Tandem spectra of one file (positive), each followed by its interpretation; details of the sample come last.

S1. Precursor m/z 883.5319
strong (>30%): 442.2681 443.2713
medium (5-30%): 206.1181 [C12H16NO2+] 277.1899 425.2444 788.6656 162.0631 666.1489 670.3062 173.0926 [C7H13N2O3+]
-> Best ion formula, uncertain: C50H71N6O8+. Another ion of the same compound would help confirm this. Estimated probability 0.81. tR 188 s.

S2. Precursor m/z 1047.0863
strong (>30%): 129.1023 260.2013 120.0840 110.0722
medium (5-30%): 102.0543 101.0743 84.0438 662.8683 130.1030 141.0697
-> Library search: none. Formula: undetermined. Fragments with one fitting formula: 141.0697 C11H9+, 102.0543 C4H8NO2+. tR 333 s.

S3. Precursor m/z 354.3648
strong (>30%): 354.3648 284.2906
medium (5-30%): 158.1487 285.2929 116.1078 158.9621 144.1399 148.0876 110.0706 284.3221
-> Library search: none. Formula: undetermined. Fragments with one fitting formula: 116.1078 C6H14NO+. tR 571 s.

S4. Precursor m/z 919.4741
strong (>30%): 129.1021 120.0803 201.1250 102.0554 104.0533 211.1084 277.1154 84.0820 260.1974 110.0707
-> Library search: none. Formula: undetermined. Fragments with one fitting formula: 102.0554 C4H8NO2+, 84.0820 C5H10N+. Commonly read as 84.0820 (lysine or pipecolate immonium), though other structures fit. tR 349 s.

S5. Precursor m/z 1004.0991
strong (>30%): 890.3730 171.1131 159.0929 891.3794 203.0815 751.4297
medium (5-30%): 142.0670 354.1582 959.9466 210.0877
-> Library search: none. Formula: undetermined. tR 238 s.

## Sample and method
Organism or sample type: Mus musculus
MS platform: maXis
Material: feces
Treatment: drinking water only (control)
Time: d0 pre treatment
Method: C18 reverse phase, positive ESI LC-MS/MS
Treatment stage: Pre-treatment
Accession: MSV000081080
